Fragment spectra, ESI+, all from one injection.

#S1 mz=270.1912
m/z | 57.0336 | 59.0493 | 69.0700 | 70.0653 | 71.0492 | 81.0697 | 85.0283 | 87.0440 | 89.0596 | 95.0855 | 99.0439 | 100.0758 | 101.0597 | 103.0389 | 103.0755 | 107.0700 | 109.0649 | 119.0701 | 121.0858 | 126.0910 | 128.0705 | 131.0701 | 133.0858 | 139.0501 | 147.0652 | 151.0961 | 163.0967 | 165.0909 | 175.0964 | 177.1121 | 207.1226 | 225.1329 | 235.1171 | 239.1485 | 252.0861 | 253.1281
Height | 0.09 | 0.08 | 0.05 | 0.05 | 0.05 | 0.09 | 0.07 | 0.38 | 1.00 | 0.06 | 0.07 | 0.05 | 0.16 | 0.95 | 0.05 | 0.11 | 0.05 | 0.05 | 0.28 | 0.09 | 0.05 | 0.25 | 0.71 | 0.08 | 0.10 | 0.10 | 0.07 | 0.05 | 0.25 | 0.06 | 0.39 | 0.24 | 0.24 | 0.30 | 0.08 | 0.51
Ion formula probably C11H28NO6+. This ion alone may not settle the call. Estimated probability 0.58. RT = 0.5 min.
Fragment ions: 57.0336 = C3H5O+; 59.0493 = C3H7O+; 69.0700 = C5H9+; 71.0492 = C4H7O+; 81.0697 = C6H9+; 85.0283 = C4H5O2+; 87.0440 = C4H7O2+; 89.0596 = C4H9O2+; 95.0855 = C7H11+; 99.0439 = C5H7O2+; 101.0597 = C5H9O2+; 103.0389 = C4H7O3+; 103.0755 = C5H11O2+; 107.0700 = C4H11O3+; 109.0649 = C7H9O+; 119.0701 = C5H11O3+; 121.0858 = C5H13O3+; 131.0701 = C6H11O3+; 133.0858 = C6H13O3+; 147.0652 = C6H11O4+; 151.0961 = C6H15O4+; 175.0964 = C8H15O4+ (C3H13NO2 lost); 177.1121 = C8H17O4+ (C3H11NO2 lost); 207.1226 = C9H19O5+ (C2H9NO lost); 225.1329 = C9H21O6+ (C2H7N lost); 239.1485 = C10H23O6+ (CH5N lost)

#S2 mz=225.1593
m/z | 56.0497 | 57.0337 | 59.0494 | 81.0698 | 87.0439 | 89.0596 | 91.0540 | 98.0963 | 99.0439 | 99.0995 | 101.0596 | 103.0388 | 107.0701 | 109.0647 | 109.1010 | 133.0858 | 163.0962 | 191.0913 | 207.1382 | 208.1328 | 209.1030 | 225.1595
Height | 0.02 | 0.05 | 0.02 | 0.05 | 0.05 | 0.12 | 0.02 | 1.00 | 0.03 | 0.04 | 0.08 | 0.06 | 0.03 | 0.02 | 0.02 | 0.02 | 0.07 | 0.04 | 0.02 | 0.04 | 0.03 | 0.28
Likely formula C12H20N2O2 ([M+H]+, ion C12H21N2O2+). Estimated probability 0.74. RT = 0.5 min.
Fragment ions: 57.0337 = C3H5O+; 81.0698 = C6H9+; 87.0439 = C4H7O2+; 98.0963 = C6H12N+; 101.0596 = C5H9O2+; 208.1328 = C12H18NO2+ (NH3 lost); 225.1595 = C12H21N2O2+ precursor

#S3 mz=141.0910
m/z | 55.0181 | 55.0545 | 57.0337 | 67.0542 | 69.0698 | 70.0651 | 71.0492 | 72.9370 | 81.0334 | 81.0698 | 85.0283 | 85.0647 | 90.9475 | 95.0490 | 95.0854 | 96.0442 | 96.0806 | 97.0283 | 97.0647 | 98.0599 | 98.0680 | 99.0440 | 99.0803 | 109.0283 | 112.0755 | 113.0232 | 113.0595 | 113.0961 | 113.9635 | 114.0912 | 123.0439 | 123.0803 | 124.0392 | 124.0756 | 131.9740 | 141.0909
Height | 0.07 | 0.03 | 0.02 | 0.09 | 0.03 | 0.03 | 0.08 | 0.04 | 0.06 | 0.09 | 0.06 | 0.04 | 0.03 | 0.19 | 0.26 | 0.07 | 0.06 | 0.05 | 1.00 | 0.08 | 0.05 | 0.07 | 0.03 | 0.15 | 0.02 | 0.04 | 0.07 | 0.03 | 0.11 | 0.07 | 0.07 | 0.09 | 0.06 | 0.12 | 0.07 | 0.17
Ion formula C8H13O2+; adduct and structure open. A better scan would help confirm this. Estimated probability 0.96. RT = 0.5 min.
Fragment ions: 55.0181 = C3H3O+ (C5H10O lost); 67.0542 = C5H7+ (C3H6O2 lost); 71.0492 = C4H7O+ (C4H6O lost); 81.0334 = C5H5O+ (C3H8O lost); 81.0698 = C6H9+ (C2H4O2 lost); 85.0283 = C4H5O2+ (C4H8 lost); 95.0490 = C6H7O+ (C2H6O lost); 95.0854 = C7H11+ (CH2O2 lost); 97.0283 = C5H5O2+ (C3H8 lost); 97.0647 = C6H9O+ (C2H4O lost); 99.0440 = C5H7O2+ (C3H6 lost); 113.0595 = C6H9O2+ (C2H4 lost); 123.0803 = C8H11O+ (H2O lost); 141.0909 = C8H13O2+ precursor

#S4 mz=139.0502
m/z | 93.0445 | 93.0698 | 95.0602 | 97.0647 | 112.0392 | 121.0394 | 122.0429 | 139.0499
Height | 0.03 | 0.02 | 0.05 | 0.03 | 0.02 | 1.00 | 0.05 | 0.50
Likely Urocanic acid, O=C(O)C=Cc1cnc[nH]1 (C6H6N2O2, [M+H]+). Class: Azoles. Estimated probability 0.78. RT = 0.4 min.
Fragment ions: 95.0602 = C5H7N2+ (CO2 lost); 121.0394 = C6H5N2O+ (H2O lost); 139.0499 = C6H7N2O2+ precursor
Chance of each structure for C6H6N2O2 [M+H]+: Urocanic acid, O=C(O)C=Cc1cnc[nH]1 (0.78); not listed (0.22)

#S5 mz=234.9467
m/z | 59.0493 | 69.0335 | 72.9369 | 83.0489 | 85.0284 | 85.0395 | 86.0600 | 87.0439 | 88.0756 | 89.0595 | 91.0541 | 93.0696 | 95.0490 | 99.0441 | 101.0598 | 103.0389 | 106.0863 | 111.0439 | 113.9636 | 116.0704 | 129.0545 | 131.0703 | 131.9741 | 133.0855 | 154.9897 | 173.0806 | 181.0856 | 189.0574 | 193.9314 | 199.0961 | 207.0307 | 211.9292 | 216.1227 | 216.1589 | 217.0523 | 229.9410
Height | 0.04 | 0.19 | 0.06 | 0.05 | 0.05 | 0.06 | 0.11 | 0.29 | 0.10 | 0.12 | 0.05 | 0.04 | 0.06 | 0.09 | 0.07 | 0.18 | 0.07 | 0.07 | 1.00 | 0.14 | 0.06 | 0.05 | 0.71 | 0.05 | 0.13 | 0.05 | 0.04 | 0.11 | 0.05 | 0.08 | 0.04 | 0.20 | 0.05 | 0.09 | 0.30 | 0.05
Likely inorganic or metal-containing ion. A better scan would help confirm this. Estimated probability 0.78. RT = 0.5 min

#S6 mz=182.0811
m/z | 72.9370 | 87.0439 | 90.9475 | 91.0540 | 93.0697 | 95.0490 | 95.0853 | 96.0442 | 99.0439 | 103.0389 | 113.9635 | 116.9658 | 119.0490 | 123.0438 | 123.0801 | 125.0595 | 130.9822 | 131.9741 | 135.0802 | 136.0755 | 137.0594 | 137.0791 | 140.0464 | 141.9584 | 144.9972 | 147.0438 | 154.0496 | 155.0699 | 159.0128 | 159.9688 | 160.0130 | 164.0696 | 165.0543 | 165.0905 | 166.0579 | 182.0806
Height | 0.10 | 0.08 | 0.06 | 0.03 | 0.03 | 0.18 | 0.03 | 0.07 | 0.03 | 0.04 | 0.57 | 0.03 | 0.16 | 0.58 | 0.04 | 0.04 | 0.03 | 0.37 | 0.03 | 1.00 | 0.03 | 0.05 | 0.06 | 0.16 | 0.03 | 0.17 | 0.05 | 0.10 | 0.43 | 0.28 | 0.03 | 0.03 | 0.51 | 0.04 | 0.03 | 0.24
Likely Tyrosine, NC(Cc1ccc(O)cc1)C(=O)O (C9H11NO3, [M+H]+). Estimated probability 0.76. RT = 0.4 min.
Fragment ions: 87.0439 = C4H7O2+ (C5H5NO lost); 95.0490 = C6H7O+ (C3H5NO2 lost); 96.0442 = C5H6NO+ (C4H6O2 lost); 103.0389 = C4H7O3+ (C5H5N lost); 119.0490 = C8H7O+ (CH5NO2 lost); 123.0438 = C7H7O2+ (C2H5NO lost); 136.0755 = C8H10NO+ tyrosine immonium; 147.0438 = C9H7O2+ (H2O + NH3 lost); 154.0496 = C7H8NO3+ (C2H4 lost); 155.0699 = C8H11O3+ (HCN lost); 165.0543 = C9H9O3+ (NH3 lost); 182.0806 = C9H12NO3+ precursor
Chance of each structure for C9H11NO3 [M+H]+: Tyrosine, NC(Cc1ccc(O)cc1)C(=O)O (0.76); not listed (0.24)

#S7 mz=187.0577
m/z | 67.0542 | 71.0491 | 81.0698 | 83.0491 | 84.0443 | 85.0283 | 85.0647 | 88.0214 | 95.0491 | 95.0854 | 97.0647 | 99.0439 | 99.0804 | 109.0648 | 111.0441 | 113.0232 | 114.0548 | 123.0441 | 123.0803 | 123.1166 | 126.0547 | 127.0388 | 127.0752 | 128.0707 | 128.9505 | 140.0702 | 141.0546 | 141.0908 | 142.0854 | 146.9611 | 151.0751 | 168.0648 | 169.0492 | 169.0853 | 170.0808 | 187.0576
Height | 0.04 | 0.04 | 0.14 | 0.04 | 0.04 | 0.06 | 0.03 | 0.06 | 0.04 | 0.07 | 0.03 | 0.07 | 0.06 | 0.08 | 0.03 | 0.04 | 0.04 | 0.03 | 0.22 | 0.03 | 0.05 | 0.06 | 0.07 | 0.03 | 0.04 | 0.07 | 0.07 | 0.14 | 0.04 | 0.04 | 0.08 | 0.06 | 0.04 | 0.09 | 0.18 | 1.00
Ion formula probably C6H12NaO5+. The call may need more than this one scan. RT = 0.5 min

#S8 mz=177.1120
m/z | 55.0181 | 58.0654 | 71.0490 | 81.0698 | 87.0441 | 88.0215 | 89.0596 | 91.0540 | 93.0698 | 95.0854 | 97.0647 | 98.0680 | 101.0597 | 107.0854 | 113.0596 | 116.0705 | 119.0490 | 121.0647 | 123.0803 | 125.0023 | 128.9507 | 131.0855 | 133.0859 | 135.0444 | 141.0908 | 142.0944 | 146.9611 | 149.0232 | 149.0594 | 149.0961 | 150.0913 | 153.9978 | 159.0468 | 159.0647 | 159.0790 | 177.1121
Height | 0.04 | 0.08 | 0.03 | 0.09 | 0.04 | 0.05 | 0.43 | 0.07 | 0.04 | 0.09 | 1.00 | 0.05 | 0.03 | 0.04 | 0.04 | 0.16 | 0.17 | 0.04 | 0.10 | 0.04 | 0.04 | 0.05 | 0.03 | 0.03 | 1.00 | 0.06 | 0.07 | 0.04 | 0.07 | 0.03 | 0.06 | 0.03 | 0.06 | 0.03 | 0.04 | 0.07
Likely formula C8H16O4 ([M+H]+, ion C8H17O4+). Estimated probability 0.89. RT = 0.5 min.
Fragment ions: 81.0698 = C6H9+ (C2H8O4 lost); 87.0441 = C4H7O2+ (C4H10O2 lost); 89.0596 = C4H9O2+ (C4H8O2 lost); 91.0540 = C7H7+ (CH10O4 lost); 95.0854 = C7H11+ (CH6O4 lost); 97.0647 = C6H9O+ (C2H8O3 lost); 113.0596 = C6H9O2+ (C2H8O2 lost); 123.0803 = C8H11O+ (3 H2O lost); 141.0908 = C8H13O2+ (2 H2O lost); 177.1121 = C8H17O4+ precursor
Chance of each structure for C8H16O4 [M+H]+: CC(O)C1(O)CCC(O)OC1C (in silico) (0.08); 2,3-Dihydropyrenophorolic acid, CC(O)CCC(O)CCC(=O)O (0.04); not listed (0.88)

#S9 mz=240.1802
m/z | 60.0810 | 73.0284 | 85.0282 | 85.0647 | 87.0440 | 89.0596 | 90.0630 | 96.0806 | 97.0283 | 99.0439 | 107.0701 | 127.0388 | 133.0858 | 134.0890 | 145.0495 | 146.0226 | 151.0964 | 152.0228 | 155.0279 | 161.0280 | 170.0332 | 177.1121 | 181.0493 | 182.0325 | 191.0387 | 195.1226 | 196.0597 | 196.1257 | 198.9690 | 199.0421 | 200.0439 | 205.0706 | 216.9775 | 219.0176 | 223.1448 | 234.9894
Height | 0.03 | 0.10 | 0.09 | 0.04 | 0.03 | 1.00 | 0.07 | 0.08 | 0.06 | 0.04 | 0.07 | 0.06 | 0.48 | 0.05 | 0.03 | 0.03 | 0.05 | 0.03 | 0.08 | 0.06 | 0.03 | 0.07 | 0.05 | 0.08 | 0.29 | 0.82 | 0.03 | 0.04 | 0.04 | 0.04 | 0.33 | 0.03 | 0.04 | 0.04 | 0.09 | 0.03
Likely 3,6,9,12-Tetraoxatetradecan-1-ol, CCOCCOCCOCCOCCO (C10H22O5, [M+NH4]+). Class: Organooxygen compounds. Estimated probability 0.72. RT = 0.4 min.
Fragment ions: 73.0284 = C3H5O2+; 85.0282 = C4H5O2+; 85.0647 = C5H9O+; 89.0596 = C4H9O2+; 97.0283 = C5H5O2+; 107.0701 = C4H11O3+; 151.0964 = C6H15O4+ (C4H11NO lost); 177.1121 = C8H17O4+ (C2H9NO lost); 195.1226 = C8H19O5+ (C2H7N lost)
Chance of each structure for C10H22O5 [M+NH4]+: 3,6,9,12-Tetraoxatetradecan-1-ol, CCOCCOCCOCCOCCO (0.72); not listed (0.28)

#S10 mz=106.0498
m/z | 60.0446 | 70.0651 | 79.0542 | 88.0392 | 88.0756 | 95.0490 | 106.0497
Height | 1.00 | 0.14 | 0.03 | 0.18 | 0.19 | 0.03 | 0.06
Tentatively SERINE, NC(CO)C(=O)O or a related isomer (C3H7NO3, [M+H]+). Class: Carboxylic acids and derivatives. Estimated probability 0.67. RT = 0.5 min.
Fragment ions: 60.0446 = C2H6NO+ (CH2O2 lost); 88.0392 = C3H6NO2+ (H2O lost); 106.0497 = C3H8NO3+ precursor
Chance of each structure for C3H7NO3 [M+H]+: SERINE, NC(CO)C(=O)O (0.42); not listed (0.58)

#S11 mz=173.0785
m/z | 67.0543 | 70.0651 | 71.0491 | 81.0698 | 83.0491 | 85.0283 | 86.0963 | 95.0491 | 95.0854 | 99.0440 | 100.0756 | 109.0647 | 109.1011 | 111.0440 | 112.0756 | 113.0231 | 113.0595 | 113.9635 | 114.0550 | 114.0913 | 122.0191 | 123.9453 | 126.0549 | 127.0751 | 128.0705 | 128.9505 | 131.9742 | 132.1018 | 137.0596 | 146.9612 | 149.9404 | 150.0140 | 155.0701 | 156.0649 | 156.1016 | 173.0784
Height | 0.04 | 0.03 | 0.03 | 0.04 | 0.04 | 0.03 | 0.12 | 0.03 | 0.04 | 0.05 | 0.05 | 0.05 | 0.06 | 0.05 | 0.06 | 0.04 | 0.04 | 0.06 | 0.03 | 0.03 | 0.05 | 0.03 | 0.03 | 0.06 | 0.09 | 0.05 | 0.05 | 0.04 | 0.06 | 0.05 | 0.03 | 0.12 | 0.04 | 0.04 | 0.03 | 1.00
Low-mass fragments fit 128.0705 C6H10NO2+, 126.0549 C6H8NO2+, 114.0550 C5H8NO2+, 113.0231 C5H5O3+, 100.0756 C5H10NO+, 99.0440 C5H7O2+, 70.0651 C4H8N+. Possible markers: 70.0651 (proline immonium). Formula: undetermined. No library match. RT = 0.4 min

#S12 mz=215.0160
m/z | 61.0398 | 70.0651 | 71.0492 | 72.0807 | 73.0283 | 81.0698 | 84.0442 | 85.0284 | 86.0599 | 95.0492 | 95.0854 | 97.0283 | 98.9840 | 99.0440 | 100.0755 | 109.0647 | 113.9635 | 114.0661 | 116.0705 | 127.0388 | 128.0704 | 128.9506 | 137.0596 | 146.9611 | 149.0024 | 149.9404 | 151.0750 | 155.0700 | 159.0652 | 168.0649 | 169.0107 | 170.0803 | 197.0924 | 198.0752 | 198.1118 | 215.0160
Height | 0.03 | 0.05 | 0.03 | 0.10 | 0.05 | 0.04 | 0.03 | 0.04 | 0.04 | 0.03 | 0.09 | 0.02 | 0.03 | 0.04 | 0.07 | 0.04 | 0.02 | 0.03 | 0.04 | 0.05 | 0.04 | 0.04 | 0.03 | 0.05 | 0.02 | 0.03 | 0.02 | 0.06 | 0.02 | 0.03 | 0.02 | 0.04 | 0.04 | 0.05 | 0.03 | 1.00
Mass differences fit CH2O2 to 169.0107. Low-mass fragments fit 85.0284 C4H5O2+, 73.0283 C3H5O2+. Formula: undetermined. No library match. RT = 0.4 min

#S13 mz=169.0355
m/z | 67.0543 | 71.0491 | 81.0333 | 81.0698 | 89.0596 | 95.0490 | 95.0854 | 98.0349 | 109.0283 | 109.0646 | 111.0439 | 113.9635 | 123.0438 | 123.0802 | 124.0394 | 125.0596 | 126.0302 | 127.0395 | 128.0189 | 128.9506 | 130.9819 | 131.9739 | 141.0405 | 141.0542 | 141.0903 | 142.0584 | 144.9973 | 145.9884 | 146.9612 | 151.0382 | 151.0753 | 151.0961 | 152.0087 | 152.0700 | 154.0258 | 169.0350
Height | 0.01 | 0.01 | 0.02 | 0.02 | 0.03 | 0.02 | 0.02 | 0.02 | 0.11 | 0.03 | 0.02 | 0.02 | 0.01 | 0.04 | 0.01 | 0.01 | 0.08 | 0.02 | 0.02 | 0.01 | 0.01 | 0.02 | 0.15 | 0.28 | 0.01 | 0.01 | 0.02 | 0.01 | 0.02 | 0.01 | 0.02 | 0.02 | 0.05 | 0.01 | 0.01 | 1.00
Likely formula C5H4N4O3 ([M+H]+, ion C5H5N4O3+). RT = 0.4 min

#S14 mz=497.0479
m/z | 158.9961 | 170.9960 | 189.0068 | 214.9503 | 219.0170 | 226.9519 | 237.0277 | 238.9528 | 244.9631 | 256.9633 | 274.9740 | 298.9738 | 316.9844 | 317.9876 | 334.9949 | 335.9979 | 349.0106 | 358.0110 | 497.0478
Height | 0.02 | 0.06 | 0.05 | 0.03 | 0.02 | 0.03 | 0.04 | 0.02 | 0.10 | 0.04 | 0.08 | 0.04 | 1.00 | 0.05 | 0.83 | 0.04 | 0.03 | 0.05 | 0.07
Likely iron adduct ion: FeC18H21N2O11+. Estimated probability 0.63. RT = 0.3 min

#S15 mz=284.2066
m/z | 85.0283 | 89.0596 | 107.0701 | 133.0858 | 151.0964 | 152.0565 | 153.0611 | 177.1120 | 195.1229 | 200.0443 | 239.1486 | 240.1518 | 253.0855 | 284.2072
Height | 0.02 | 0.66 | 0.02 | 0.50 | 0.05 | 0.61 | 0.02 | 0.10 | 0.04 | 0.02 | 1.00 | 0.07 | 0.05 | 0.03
Ion formula probably C12H30NO6+. Estimated probability 0.58. RT = 0.4 min.
Fragment ions: 89.0596 = C4H9O2+; 133.0858 = C6H13O3+; 151.0964 = C6H15O4+; 239.1486 = C10H23O6+ (C2H7N lost); 284.2072 = C12H30NO6+ precursor
Chance of each structure for C12H26O6 [M+NH4]+: 3,6,9,12,15-Pentaoxaheptadecan-1-ol, CCOCCOCCOCCOCCOCCO (0.26); not listed (0.74)

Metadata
Source given for the study: built environment
Acquired on: Q Exactive
Preparation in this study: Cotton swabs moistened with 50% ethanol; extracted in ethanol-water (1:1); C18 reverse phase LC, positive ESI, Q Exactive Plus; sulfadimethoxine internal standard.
Extract: 50% ethanol
Method: C18 positive ESI Q Exactive Plus
Surface location: elevatorFloor
Material: cloth surface swab
Setting: research building
Title: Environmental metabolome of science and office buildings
